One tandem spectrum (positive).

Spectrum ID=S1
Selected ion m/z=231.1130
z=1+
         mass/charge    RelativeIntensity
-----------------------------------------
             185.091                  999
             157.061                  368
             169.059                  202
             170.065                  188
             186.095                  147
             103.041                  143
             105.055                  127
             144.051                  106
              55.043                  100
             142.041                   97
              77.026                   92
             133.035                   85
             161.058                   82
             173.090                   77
Unknown. Retention time: 67 s.

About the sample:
Organism listed for the study: Marine sponges, algae and tunicates
Study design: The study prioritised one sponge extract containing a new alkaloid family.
Sample: extract: n-BuOH partition of EtOH extract; material: marine sponge n-BuOH extract; method: UPLC-QTOF MS/MS, Agilent 6545
Dataset: Marine Specimens Lab
Repository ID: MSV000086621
